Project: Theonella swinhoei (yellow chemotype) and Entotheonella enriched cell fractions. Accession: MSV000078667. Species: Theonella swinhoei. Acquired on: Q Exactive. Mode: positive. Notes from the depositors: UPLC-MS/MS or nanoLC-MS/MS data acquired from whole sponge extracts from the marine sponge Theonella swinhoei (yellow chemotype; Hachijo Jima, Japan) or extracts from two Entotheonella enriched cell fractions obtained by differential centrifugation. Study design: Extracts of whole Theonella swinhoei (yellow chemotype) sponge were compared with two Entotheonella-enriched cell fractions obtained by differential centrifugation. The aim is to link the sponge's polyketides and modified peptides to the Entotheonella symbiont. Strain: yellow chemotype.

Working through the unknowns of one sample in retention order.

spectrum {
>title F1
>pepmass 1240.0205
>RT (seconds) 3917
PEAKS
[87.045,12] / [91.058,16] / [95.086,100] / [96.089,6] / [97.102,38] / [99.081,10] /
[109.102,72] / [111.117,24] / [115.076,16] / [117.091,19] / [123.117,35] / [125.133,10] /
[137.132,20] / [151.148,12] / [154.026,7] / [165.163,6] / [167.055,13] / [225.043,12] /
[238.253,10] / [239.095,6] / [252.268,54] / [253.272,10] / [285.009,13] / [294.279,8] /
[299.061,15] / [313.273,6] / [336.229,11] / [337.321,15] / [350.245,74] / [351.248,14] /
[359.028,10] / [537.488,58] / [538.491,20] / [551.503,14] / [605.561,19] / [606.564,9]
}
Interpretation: Fragments with one fitting formula: 125.133 C9H17+, 111.117 C8H15+, 97.102 C7H13+, 87.045 C4H7O2+.

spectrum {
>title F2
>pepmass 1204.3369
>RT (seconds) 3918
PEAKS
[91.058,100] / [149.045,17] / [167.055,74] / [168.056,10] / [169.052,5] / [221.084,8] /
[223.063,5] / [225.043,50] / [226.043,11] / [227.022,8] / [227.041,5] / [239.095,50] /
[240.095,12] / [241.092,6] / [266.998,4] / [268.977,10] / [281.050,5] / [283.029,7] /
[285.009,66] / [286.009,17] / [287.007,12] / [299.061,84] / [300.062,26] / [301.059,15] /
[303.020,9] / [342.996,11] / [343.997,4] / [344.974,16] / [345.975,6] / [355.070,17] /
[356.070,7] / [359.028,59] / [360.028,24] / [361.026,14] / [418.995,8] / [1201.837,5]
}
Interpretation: Likely siloxane background ion.

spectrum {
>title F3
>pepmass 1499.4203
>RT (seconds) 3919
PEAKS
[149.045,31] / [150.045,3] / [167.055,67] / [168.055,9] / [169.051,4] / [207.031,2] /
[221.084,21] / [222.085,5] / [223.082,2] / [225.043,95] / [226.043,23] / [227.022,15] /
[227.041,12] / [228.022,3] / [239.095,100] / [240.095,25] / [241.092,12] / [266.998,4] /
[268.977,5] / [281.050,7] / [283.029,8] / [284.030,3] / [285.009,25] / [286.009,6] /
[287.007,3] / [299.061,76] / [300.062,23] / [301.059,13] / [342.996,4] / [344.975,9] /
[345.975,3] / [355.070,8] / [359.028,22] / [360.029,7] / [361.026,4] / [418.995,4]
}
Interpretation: Likely siloxane background ion.

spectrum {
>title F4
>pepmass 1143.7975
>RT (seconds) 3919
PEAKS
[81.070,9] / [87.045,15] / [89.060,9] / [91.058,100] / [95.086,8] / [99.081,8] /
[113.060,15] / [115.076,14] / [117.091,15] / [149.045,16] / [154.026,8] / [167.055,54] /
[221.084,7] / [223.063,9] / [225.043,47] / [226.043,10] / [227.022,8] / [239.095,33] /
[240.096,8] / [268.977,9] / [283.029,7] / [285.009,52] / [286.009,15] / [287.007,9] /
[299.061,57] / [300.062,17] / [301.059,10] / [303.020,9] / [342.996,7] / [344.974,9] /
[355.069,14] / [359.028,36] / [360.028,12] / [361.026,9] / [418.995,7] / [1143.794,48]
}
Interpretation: Likely siloxane background ion.

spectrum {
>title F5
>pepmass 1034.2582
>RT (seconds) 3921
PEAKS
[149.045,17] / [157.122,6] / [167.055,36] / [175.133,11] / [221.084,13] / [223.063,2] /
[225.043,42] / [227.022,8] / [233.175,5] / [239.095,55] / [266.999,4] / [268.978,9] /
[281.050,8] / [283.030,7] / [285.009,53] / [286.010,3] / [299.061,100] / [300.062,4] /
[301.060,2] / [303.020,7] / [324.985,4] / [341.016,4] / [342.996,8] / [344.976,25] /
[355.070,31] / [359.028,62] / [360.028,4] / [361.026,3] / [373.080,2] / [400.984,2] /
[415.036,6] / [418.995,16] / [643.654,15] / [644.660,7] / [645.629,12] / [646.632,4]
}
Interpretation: Likely siloxane background ion.

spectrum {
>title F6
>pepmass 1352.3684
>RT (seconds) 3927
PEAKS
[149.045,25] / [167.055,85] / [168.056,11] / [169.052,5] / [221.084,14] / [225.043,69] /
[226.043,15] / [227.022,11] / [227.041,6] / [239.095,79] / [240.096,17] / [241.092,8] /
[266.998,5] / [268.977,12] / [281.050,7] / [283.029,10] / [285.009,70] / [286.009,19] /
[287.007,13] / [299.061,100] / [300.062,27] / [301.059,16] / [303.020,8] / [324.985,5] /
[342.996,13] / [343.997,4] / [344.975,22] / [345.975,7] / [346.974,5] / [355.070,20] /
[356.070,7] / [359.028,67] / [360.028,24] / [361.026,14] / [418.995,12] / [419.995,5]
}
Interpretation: Likely siloxane background ion.

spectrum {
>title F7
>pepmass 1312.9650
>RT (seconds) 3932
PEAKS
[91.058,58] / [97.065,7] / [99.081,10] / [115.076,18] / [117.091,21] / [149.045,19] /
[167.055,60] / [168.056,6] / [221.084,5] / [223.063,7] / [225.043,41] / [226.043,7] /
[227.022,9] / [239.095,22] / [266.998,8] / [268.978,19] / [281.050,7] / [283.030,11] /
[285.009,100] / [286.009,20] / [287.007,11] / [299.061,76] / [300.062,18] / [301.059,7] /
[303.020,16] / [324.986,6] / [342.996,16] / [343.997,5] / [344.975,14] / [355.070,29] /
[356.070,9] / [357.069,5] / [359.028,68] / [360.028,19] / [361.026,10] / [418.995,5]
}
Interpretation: Likely siloxane background ion.

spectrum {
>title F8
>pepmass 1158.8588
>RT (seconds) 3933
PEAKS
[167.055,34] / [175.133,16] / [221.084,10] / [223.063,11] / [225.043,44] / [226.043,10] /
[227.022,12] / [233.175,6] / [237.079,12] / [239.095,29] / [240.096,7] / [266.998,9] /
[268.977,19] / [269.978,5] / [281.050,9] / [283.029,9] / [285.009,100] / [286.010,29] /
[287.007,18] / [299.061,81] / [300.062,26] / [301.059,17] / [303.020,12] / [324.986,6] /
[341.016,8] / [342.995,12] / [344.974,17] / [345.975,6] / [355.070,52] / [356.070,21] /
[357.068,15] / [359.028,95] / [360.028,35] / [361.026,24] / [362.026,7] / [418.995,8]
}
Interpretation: Likely siloxane background ion.

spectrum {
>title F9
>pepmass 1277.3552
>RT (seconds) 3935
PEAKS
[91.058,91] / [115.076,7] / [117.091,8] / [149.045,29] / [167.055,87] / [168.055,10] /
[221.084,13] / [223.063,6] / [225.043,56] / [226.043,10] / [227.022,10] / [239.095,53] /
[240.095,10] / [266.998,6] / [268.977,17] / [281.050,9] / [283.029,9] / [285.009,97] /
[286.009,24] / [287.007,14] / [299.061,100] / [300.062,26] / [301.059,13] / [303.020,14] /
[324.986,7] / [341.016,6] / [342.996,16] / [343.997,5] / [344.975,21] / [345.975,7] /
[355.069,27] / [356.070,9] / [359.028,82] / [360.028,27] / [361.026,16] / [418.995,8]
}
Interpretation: Likely siloxane background ion.

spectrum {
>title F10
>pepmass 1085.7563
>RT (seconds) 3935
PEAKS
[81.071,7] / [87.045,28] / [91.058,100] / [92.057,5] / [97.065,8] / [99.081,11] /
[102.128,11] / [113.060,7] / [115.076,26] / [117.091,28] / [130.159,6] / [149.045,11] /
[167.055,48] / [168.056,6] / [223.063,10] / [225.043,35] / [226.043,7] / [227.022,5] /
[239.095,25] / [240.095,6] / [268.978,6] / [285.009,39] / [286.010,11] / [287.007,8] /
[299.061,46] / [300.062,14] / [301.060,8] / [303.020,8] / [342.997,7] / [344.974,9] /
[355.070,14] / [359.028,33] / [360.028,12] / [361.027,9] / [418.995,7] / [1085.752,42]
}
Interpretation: Fragments with one fitting formula: 130.159 C8H20N+, 102.128 C6H16N+, 87.045 C4H7O2+, 81.071 C6H9+.

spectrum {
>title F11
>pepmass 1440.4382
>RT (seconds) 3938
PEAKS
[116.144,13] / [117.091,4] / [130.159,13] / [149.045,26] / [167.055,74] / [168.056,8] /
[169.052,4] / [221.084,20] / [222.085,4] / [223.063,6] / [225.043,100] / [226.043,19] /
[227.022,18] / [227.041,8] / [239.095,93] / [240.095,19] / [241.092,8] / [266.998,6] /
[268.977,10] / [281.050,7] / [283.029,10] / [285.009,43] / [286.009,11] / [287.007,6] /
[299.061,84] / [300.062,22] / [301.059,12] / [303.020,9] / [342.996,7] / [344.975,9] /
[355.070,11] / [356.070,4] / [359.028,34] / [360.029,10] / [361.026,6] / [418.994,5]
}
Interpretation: Likely siloxane background ion.

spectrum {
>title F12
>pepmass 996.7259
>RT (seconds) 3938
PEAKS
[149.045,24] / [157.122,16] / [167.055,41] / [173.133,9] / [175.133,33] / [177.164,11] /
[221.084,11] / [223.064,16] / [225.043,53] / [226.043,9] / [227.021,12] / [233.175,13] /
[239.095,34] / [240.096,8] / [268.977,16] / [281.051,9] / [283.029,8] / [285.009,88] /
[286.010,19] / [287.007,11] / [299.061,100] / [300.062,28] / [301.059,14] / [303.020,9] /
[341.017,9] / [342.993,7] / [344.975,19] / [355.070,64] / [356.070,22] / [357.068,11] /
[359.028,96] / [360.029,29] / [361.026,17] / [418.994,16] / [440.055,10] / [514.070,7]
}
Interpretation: Likely siloxane background ion.

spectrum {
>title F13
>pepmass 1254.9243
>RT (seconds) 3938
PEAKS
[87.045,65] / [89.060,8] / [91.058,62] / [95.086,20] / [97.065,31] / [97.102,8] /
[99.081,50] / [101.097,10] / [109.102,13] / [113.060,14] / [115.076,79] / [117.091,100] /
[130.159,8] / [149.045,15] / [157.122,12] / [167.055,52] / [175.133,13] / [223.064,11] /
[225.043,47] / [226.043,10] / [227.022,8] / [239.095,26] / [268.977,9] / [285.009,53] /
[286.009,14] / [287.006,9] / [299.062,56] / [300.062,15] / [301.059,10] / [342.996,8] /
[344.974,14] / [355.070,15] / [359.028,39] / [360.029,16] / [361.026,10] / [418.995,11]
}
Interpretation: Likely siloxane background ion. This scan alone may not settle the call.

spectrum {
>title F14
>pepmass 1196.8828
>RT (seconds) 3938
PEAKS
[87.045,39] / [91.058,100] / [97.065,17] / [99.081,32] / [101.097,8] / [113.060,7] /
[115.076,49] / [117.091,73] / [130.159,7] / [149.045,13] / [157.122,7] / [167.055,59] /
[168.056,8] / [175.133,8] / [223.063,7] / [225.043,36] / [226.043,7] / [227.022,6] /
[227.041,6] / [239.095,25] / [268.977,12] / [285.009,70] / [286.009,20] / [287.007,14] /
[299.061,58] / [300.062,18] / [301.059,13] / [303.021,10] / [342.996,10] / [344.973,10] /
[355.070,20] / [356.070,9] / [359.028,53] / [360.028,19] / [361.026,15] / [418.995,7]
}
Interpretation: Fragments with one fitting formula: 130.159 C8H20N+, 87.045 C4H7O2+.

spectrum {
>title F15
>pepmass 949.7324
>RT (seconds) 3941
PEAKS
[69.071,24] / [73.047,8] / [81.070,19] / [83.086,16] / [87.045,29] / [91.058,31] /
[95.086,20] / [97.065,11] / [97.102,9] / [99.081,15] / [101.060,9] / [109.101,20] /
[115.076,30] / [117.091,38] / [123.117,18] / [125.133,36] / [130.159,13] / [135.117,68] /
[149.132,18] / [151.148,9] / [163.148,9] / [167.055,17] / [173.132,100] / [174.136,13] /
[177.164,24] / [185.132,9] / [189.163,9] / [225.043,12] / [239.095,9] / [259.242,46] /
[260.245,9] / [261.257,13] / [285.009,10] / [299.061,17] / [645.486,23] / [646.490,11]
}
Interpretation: Fragments with one fitting formula: 130.159 C8H20N+, 125.133 C9H17+, 97.102 C7H13+, 87.045 C4H7O2+, 83.086 C6H11+, 69.071 C5H9+.

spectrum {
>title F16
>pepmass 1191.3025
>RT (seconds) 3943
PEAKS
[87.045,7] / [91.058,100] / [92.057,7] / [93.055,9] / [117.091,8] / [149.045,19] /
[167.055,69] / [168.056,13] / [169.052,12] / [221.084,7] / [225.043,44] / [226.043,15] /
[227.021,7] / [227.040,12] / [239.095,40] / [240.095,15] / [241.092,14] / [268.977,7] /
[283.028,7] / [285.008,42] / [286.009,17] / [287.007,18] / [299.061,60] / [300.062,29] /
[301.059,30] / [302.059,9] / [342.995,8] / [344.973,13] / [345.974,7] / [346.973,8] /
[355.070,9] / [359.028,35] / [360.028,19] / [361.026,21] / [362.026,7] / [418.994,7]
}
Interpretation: Fragments with one fitting formula: 93.055 C3H9O3+, 87.045 C4H7O2+.
